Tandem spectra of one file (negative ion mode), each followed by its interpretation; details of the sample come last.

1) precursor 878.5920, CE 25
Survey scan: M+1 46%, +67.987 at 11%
- 120.094(5)
- 168.043(6) "C4H11NO4P-"
- 226.080(5)
- 229.951(6)
- 283.242(18)
- 283.268(62)
- 327.233(100) "C22H31O2-"
- 508.338(15)
- 682.542(6) "C43H72NO5-"
- 726.457(7)
- 818.573(44) "C47H81NO8P-"
Result: Tentatively the lipid PC 40:6 (C48H84NO8P, [M+HCOO]-). (p = 0.53). Observed at 560 s.

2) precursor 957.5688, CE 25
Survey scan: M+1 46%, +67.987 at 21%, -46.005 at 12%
- 112.984(8)
- 151.862(6)
- 241.013(27)
- 283.265(16) "C18H35O2-"
- 305.210(6) "C17H30NaO3-"
- 307.264(20) "C20H35O2-"
- 358.247(6)
- 419.258(10) "C28H35O3-"
- 498.322(7)
- 519.088(7)
- 581.305(7)
- 889.579(100)
Result: Tentative composition C48H87NaO15P-. This ion alone may not settle the call. (p = 0.70). Observed at 562 s.

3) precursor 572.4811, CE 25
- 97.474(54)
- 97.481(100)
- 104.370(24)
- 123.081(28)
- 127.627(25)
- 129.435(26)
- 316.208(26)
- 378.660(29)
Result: Composition C34H67ClNO3-; not identified further. This ion alone may not settle the call. Some main peaks are unassigned, so the spectrum may be mixed. Observed at 570 s.

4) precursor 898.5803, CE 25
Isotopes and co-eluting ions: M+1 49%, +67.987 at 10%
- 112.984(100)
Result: Composition C46H86NNaO12P-; not identified further. This ion alone may not settle the call. Observed at 571 s.

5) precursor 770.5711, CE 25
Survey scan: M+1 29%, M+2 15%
- 281.249(100) "C18H33O2-"
- 770.571(11) "C43H81NO8P- (precursor)"
Result: Ion C43H81NO8P-, likely [M-H]- of C43H82NO8P; structure open. Class: Glycerophospholipids. (p = 0.97). Observed at 573 s.
Possible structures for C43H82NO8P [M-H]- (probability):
  PE-NMe2(18:1(11Z)/18:1(9Z)), CCCCCCC=CCCCCCCCCCC(=O)OCC(COP(=O)(O)OCCN(C)C)OC(=O)CCCCCCCC=CCCCCCCCC (0.11)
  none of these (0.89)

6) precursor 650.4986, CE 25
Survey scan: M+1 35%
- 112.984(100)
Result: Composition C36H67F3NO5-; not identified further. This ion alone may not settle the call. Observed at 573 s.

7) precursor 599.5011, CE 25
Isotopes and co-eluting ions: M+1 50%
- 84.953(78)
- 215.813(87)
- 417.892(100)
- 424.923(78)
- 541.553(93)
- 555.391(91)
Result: Likely inorganic or metal-containing ion. (p = 0.65). Observed at 574 s.

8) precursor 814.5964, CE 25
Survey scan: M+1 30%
- 78.957(6)
- 152.995(21) "C3H6O5P-"
- 279.233(17) "C18H31O2-"
- 281.248(15) "C18H33O2-"
- 283.264(10) "C18H35O2-"
- 305.249(100) "C20H33O2-"
- 309.281(29) "C20H37O2-"
- 337.311(4) "C22H41O2-"
- 417.241(6) "C21H38O6P-"
- 419.259(4) "C28H35O3-"
- 445.274(15)
- 463.283(8) "C23H44O7P-"
- 466.334(5)
- 727.530(22) "C41H76O8P-"
- 754.575(41) "C43H81NO7P-"
Result: Tentatively the lipid PC O-36:3 (C44H84NO7P, [M+HCOO]-). (p = 0.55). Observed at 575 s.

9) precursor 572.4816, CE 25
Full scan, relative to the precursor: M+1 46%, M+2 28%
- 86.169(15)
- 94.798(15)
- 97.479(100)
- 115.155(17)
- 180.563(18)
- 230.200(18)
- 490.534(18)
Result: Composition C34H67ClNO3-; not identified further. This ion alone may not settle the call. Some main peaks are unassigned, so the spectrum may be mixed. Observed at 577 s.

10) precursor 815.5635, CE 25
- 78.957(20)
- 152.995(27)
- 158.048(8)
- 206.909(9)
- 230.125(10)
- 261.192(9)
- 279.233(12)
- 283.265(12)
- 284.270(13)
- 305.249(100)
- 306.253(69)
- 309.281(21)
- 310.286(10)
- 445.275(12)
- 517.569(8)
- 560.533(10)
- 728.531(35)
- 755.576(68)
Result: Tentative composition C44H81NO10P-. What was isolated is the M+1 isotope of that ion. The spectrum may be mixed. Observed at 578 s.

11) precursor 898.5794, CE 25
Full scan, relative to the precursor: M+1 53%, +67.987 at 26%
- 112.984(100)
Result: Composition C46H86NNaO12P-; not identified further. This ion alone may not settle the call. Observed at 579 s.

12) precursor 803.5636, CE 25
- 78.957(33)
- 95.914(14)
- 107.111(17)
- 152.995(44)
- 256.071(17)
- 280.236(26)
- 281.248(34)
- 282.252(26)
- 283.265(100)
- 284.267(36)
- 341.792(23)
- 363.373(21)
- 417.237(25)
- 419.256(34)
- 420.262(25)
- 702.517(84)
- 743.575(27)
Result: Tentative composition C43H81NO10P-. What was isolated is the M+1 isotope of that ion. Observed at 579 s.

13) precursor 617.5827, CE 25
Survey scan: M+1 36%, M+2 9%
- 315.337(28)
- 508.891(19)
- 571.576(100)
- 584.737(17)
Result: Likely inorganic or metal-containing ion. (p = 0.65). Observed at 580 s.

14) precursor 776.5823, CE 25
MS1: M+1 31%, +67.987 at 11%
- 97.886(5)
- 152.995(5)
- 227.201(8) "C14H27O2-"
- 230.194(8)
- 253.217(29) "C16H29O2-"
- 255.232(27)
- 267.233(100) "C17H31O2-"
- 280.787(5)
- 281.248(38) "C18H33O2-"
- 282.252(18)
- 283.264(8) "C18H35O2-"
- 284.267(6)
- 329.248(24) "C22H33O2-"
- 466.326(7)
- 635.963(5)
- 716.563(81)
- 744.568(5)
Result: Tentatively the lipid PC O-33:1 (C41H82NO7P, [M+HCOO]-). (p = 0.64). Observed at 581 s.

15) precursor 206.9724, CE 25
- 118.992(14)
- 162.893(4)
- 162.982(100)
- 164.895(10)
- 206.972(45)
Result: Likely inorganic or metal-containing ion. (p = 0.80). Observed at 582 s.

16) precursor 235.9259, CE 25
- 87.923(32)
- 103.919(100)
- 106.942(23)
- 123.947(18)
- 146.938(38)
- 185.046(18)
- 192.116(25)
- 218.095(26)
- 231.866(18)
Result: Likely inorganic or metal-containing ion. (p = 0.80). Observed at 583 s.

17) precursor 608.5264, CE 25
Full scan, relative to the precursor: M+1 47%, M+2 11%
- 79.097(9)
- 232.976(10)
- 250.094(12)
- 261.218(12)
- 282.284(16)
- 308.296(30) "C20H38NO-"
- 562.521(100) "C36H68NO3-"
Result: Composition C37H70NO5-; not identified further. A better scan would help confirm this. (p = 0.90). Observed at 584 s.

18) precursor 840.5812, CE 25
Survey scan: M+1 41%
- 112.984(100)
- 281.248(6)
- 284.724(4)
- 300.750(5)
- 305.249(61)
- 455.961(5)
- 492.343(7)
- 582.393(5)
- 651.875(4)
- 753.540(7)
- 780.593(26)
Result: Composition C44H83NNaO12-; not identified further. This ion alone may not settle the call. Observed at 584 s.

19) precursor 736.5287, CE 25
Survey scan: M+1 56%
- 259.243(7) "C19H31-"
- 303.233(100) "C20H31O2-"
- 432.289(4) "C22H43NO5P-"
- 450.299(13) "C22H45NO6P-"
- 736.529(16) "C42H75NO7P- (precursor)"
Result: Tentative composition C42H75NO7P-. Observed at 587 s.

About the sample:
Mass spectrometer: Thermo Q Exactive Orbitrap
This injection: run type: pooled QC; method: negative ion mode; chromatography: Reversed phase; ACQUITY UPLC CSH C18 (150 x 2.1mm,1.7um); material: Renal cancer cells (RCC4); sample source: Renal cancer cells (RCC4) Factor Value[Ion
Title: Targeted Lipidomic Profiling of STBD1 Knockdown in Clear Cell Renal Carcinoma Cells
